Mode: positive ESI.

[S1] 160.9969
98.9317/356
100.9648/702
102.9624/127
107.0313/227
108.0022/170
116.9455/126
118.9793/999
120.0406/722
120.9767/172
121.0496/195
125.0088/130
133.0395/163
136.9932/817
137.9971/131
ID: Reads as inorganic or metal-containing ion. This scan alone may not settle the call. Observed at 0.4 min.

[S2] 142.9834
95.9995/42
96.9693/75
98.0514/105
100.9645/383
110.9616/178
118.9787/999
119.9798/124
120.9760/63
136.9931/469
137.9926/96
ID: Reads as inorganic or metal-containing ion. Observed at 0.4 min.

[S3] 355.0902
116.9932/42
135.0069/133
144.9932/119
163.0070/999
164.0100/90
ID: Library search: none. Candidate ion formulas, none certain: C16H14F3N2O4+ (96% of fragment height). Observed at 0.6 min.

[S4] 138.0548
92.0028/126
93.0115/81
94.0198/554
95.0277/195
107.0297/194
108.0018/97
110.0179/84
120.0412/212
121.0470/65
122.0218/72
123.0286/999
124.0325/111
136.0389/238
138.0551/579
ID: Best ion formula, uncertain: C7H8NO2+. Some main peaks are unassigned, so the spectrum may be mixed. Observed at 0.6 min.

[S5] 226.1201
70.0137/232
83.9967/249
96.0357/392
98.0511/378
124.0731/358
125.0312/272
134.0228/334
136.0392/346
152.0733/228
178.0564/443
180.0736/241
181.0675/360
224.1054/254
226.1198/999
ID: Best ion formula, uncertain: C10H16N3O3+. Some main peaks are unassigned, so the spectrum may be mixed. Observed at 0.6 min.

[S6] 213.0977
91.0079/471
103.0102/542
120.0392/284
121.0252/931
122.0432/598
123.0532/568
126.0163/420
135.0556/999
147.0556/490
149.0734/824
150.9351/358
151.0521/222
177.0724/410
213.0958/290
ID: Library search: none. Formula: undetermined. Observed at 1.0 min.

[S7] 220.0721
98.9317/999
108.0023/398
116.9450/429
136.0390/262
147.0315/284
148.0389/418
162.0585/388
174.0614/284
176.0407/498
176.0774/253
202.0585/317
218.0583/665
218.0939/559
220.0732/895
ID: Likely formula C10H9N3O3 ([M+H]+, ion C10H10N3O3+). Some main peaks are unassigned, so the spectrum may be mixed. Observed at 1.1 min.

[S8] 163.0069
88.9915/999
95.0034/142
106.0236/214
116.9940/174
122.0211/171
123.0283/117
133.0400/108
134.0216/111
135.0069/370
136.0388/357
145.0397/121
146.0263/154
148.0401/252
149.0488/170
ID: Reads as metal adduct ion. Observed at 1.2 min.

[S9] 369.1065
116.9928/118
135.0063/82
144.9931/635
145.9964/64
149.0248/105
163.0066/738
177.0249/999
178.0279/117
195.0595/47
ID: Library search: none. Candidate ion formulas, none certain: C17H16F3N2O4+ (95% of fragment height). Observed at 1.8 min.

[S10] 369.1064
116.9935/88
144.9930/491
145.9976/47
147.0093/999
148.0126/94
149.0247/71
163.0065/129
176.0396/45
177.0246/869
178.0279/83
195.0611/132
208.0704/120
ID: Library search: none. Candidate ion formulas, none certain: C17H16F3N2O4+ (95% of fragment height). Observed at 2.1 min.

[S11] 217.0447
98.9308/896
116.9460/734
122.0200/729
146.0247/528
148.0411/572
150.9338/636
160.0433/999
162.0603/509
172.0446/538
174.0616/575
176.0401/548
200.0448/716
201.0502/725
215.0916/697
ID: Reads as inorganic or metal-containing ion. This scan alone may not settle the call. Observed at 2.3 min.

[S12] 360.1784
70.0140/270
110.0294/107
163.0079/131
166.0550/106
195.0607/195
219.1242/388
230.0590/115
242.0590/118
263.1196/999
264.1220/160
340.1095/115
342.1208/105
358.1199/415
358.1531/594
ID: Probably not a sample metabolite as such: calcium adduct ion, CaC12H31N3O5Na+. Observed at 2.6 min.

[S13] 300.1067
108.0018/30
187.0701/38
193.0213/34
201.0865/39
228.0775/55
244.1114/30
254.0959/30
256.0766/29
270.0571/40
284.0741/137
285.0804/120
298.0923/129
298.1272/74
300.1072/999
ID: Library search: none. Formula: undetermined. Observed at 2.6 min.

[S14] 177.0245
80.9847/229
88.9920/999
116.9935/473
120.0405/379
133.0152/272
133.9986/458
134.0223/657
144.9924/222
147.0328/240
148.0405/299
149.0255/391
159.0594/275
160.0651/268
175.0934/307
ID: Probably not a sample metabolite as such: calcium adduct ion, CaC5H12NOCl+. Observed at 2.6 min.

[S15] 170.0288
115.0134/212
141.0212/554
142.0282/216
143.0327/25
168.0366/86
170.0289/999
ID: Probably not a sample metabolite as such: calcium adduct ion, CaC9H8N+. Observed at 2.6 min.

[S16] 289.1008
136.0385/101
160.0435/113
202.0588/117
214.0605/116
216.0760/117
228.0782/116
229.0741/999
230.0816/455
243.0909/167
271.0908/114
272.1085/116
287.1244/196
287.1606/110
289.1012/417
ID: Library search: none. Candidate ion formulas, none certain: C15H14FN2O3+ (43% of fragment height). Observed at 2.9 min.

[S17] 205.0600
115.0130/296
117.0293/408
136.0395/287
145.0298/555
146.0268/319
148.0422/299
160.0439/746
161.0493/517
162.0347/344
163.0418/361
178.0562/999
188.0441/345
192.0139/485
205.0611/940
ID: Best ion formula, uncertain: C10H9N2O3+. This spectrum alone may not be enough to confirm it. Some main peaks are unassigned, so the spectrum may be mixed. Observed at 3.1 min.

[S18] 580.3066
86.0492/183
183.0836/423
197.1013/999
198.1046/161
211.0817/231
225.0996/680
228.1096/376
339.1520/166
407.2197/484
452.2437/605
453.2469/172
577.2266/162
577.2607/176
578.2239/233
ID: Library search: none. Candidate ion formulas, none certain: C29H46N3O7S+ (83% of fragment height). Observed at 3.1 min.

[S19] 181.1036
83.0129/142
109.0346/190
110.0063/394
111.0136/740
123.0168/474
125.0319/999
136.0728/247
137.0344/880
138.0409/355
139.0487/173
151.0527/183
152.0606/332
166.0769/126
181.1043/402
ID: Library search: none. Formula: undetermined. Observed at 3.3 min.

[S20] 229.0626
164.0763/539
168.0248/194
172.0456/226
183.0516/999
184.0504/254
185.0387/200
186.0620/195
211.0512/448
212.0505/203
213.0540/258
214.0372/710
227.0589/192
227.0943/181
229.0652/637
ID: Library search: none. Formula: undetermined. Precursor loses H2O to 211.0512. Observed at 3.4 min.

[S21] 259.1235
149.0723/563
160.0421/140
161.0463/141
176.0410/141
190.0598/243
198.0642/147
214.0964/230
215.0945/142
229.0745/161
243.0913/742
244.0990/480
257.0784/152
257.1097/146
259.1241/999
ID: Best ion formula, uncertain: C18H15N2+. Some main peaks are unassigned, so the spectrum may be mixed. Observed at 3.6 min.

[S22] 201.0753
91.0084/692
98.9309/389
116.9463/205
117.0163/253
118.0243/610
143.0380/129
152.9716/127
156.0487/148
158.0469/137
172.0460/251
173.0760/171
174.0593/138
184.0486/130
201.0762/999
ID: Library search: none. Formula: undetermined. Precursor loses NH3 to 184.0486. Observed at 3.7 min.

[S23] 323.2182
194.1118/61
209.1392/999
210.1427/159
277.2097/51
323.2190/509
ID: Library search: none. Candidate ion formulas, none certain: C14H31N2O6+ (43% of fragment height). Observed at 4.9 min.

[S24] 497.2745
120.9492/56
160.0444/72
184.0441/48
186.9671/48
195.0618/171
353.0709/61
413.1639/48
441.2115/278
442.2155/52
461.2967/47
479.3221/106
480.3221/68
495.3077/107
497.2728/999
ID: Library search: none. Formula: undetermined. Precursor loses HCl to 461.2967, C4H8 to 441.2115. Observed at 5.6 min.

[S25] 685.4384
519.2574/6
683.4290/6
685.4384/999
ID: Best ion formula, uncertain: C42H63NaO4P+. Another ion of the same compound would help confirm this. Observed at 8.2 min.

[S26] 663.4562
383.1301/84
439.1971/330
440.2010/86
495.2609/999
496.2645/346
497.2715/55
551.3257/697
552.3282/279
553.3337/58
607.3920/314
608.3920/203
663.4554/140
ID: Best ion formula, uncertain: C42H64O4P+. Another ion of the same compound would help confirm this. Some main peaks are unassigned, so the spectrum may be mixed. Observed at 8.4 min.

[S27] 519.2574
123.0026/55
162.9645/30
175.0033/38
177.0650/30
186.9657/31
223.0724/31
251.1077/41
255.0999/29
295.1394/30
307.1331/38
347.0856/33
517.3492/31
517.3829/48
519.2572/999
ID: Best ion formula, uncertain: C26H40NaO9+. This scan alone may not settle the call. Observed at 8.9 min.

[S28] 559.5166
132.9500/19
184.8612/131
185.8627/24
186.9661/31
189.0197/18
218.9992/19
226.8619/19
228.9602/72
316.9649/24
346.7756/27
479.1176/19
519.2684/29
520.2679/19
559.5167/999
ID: Reads as inorganic or metal-containing ion. This scan alone may not settle the call. Observed at 9.2 min.

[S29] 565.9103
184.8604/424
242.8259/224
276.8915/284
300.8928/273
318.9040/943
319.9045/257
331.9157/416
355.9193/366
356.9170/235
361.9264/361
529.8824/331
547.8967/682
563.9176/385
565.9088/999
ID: Reads as inorganic or metal-containing ion. Observed at 9.3 min.

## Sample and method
Sample origin: Pseudomonas fluorescens
Mass spectrometer: impact HD
Study design: Bacterial strains (Paenibacillus peoriae, Pseudomonas fluorescens and an unknown Paenibacillus) were grown on ground coffee and sampled over a time course of 0 to 7 days. Coffee without inoculum serves as a matrix control.
Run details: material: ground coffee culture extract; extract: 50% methanol in water; time: day 2
Project: Paenibacillus and Pseudomonas | coffee culture | MS POS
Accession: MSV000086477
